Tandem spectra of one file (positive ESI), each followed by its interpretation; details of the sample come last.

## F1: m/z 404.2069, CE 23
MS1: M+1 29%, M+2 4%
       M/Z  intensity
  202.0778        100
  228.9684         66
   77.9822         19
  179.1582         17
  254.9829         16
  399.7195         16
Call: Tentative composition C22H30NO6+. This scan alone may not settle the call. Estimated probability 0.70. RT 21.2 min.
Fragment ions: 202.0778: C16H10+•

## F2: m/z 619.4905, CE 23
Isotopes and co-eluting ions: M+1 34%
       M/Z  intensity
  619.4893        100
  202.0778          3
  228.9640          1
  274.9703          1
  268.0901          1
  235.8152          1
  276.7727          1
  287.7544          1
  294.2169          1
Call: Composition C36H68NaO6+; not identified further. This ion alone may not settle the call. RT 21.2 min.

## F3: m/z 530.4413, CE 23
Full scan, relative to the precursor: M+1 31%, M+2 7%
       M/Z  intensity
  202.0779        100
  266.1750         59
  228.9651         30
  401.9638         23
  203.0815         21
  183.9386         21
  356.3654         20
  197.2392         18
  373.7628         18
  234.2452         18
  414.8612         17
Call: Composition C30H60NO6+; not identified further. This scan alone may not settle the call. RT 21.2 min.

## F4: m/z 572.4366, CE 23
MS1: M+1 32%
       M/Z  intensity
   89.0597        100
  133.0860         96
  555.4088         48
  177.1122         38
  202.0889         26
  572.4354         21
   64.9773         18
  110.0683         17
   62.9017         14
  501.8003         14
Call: [M+NH4]+ of C28H58O10; a weak lead is CCCCCCCCCCOCCOCCOCCOCCOCCOCCOCCOCCOCCO or something close to it. Estimated probability 0.52. RT 21.0 min.
Possible structures for C28H58O10 [M+NH4]+ (probability): CCCCCCCCCCOCCOCCOCCOCCOCCOCCOCCOCCOCCO (52%); CC(C)CCCCCCCOCCOCCOCCOCCOCCOCCOCCOCCOCCO (4%); not listed (44%)
Fragment ions: 89.0597: C4H9O2+; 133.0860: C6H13O3+; 177.1122: C8H17O4+; 555.4088: C28H59O10+ (NH3 lost); 572.4354: C28H62NO10+ precursor

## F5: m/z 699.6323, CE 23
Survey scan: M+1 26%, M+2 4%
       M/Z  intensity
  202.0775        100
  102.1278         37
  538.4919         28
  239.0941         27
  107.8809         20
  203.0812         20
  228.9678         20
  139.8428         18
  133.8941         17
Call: Tentative composition C42H84NO6+. What was isolated is the M+1 isotope of that ion. RT 21.2 min.

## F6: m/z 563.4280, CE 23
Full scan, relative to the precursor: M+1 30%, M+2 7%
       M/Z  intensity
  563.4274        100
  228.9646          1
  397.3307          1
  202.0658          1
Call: Tentative composition C32H60NaO6+. This ion alone may not settle the call. RT 21.1 min.

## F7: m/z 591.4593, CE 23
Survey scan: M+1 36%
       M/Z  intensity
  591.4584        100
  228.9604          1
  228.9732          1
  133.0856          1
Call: Tentative composition C34H64NaO6+. This scan alone may not settle the call. RT 21.0 min.

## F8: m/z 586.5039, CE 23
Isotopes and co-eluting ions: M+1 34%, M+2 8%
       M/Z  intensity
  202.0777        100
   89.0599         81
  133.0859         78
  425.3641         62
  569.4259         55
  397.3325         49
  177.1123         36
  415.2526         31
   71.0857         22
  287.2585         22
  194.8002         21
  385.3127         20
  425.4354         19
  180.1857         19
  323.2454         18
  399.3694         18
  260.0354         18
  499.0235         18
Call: Composition C34H68NO6+; not identified further. Estimated probability 0.98. RT 21.2 min.
Fragment ions: 71.0857: C5H11+; 287.2585: C17H35O3+; 397.3325: C24H45O4+; 425.4354: C28H57O2+

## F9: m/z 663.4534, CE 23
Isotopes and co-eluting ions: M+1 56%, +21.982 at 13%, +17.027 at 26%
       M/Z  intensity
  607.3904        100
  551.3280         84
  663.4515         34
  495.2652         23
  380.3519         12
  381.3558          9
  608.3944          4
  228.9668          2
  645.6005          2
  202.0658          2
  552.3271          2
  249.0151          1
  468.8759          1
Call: [M+H]+ of C42H63O4P, probably Tris(2,4-di-tert-butylphenyl)phosphate, CC(C)(C)c1ccc(OP(=O)(Oc2ccc(C(C)(C)C)cc2C(C)(C)C)Oc2ccc(C(C)(C)C)cc2C(C)(C)C)c(C(C)(C)C)c1. Estimated probability 0.78. RT 21.1 min.
Possible structures for C42H63O4P [M+H]+ (probability): Tris(2,4-di-tert-butylphenyl)phosphate, CC(C)(C)c1ccc(OP(=O)(Oc2ccc(C(C)(C)C)cc2C(C)(C)C)Oc2ccc(C(C)(C)C)cc2C(C)(C)C)c(C(C)(C)C)c1 (78%); not listed (22%)
Fragment ions: 495.2652: C30H40O4P+; 551.3280: C34H48O4P+; 607.3904: C38H56O4P+ (C4H8 lost); 663.4515: C42H64O4P+ precursor

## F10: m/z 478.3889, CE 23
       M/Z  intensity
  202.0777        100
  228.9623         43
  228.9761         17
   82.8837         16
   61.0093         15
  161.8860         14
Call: Tentative composition C29H52NO4+. Some main peaks are unassigned, so the spectrum may be mixed. The spectrum may be mixed. RT 21.2 min.

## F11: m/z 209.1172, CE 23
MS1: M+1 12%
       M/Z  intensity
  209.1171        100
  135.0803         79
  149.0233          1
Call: Ion C12H17O3+, likely [M+H]+ of C12H16O3; structure open. Estimated probability 0.78. RT 21.1 min.
Fragment ions: 135.0803: C9H11O+ (C3H6O2 lost); 209.1171: C12H17O3+ precursor

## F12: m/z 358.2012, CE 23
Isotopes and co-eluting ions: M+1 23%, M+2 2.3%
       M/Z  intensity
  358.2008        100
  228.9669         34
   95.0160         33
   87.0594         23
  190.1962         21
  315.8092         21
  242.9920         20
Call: Tentative composition C21H28NO4+. This scan alone may not settle the call. RT 21.2 min.

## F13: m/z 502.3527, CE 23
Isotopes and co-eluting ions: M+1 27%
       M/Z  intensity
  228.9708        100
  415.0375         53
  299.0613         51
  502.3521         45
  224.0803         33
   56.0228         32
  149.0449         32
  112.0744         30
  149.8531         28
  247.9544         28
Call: Reads as siloxane background ion. This scan alone may not settle the call. Estimated probability 0.93. RT 21.1 min.

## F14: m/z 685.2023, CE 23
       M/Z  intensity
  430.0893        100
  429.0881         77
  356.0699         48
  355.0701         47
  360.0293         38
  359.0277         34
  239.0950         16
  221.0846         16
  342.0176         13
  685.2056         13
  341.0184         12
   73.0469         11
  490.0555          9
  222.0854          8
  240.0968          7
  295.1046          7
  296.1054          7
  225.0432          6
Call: Reads as siloxane background ion. Estimated probability 0.95. The spectrum may be mixed. RT 21.2 min.

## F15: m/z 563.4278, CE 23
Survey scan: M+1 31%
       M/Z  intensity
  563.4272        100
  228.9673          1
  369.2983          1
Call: Composition C32H60NaO6+; not identified further. RT 20.9 min.

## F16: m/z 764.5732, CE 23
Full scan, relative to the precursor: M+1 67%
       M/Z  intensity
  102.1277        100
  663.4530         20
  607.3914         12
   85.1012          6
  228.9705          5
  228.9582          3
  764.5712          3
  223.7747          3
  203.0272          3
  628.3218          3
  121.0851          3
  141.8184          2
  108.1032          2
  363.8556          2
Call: No confident match or formula. RT 21.2 min.

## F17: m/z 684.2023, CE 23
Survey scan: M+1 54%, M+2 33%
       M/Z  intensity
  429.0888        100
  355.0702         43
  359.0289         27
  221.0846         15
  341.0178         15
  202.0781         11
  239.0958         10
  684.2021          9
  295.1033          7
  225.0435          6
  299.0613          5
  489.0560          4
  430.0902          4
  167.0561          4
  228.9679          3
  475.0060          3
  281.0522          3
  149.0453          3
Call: Reads as siloxane background ion. Estimated probability 0.95. RT 21.2 min.

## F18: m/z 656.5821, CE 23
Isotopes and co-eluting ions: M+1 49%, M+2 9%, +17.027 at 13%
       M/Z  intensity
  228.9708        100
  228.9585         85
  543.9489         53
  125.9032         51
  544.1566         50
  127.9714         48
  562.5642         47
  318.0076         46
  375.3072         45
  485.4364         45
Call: Reads as inorganic or metal-containing ion. Estimated probability 0.65. RT 21.2 min.

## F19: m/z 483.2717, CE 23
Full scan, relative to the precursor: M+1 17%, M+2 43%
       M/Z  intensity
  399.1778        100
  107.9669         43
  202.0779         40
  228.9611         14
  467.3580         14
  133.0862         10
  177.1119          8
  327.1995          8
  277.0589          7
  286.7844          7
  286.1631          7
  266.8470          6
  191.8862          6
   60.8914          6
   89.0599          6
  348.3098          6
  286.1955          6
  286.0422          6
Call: Not annotated. RT 21.2 min.

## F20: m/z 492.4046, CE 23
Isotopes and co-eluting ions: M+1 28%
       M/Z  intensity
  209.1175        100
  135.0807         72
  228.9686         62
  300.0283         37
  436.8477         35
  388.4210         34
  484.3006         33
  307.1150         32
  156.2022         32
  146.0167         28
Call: Tentative composition C30H54NO4+. Some main peaks are unassigned, so the spectrum may be mixed. RT 21.0 min.

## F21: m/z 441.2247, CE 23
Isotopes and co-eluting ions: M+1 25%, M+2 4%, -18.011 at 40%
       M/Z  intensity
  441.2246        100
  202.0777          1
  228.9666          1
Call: Tentative composition C24H34NaO6+. This ion alone may not settle the call. Estimated probability 0.72. RT 21.2 min.
Fragment ions: 202.0777: C16H10+•; 441.2246: C24H34NaO6+ precursor

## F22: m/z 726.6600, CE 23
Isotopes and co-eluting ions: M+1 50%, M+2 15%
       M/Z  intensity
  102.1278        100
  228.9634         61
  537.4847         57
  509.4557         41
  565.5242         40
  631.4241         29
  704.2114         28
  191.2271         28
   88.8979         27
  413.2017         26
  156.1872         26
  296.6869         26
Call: Tentative composition C44H88NO6+. RT 21.0 min.

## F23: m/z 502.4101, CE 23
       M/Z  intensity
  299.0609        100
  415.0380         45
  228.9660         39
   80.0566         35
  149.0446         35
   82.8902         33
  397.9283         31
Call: Reads as siloxane background ion. Estimated probability 0.95. The spectrum may be mixed. RT 21.1 min.

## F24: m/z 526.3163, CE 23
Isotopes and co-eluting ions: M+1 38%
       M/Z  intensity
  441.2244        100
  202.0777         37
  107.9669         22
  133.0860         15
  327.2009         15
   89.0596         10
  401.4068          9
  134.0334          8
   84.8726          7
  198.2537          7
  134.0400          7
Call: Unassigned. RT 21.2 min.

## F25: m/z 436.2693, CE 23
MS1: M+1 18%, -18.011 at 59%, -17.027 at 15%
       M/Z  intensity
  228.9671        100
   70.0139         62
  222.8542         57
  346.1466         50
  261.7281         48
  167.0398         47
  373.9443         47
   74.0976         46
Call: Tentative composition C24H38NO6+. This scan alone may not settle the call. Some main peaks are unassigned, so the spectrum may be mixed. RT 21.0 min.

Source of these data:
Source: Homo sapiens
MS platform: Thermo Orbitrap Exploris 240
This injection: treatment: HCMV infection (TB40/E-GFP); time: 48 hours post infection; strain: HFF-hTERT fibroblasts; material: cultured fibroblast cells; chromatography: Reversed phase; Phenomenex Kinetex C18 (100 x 2.1mm,2.6um)
Project: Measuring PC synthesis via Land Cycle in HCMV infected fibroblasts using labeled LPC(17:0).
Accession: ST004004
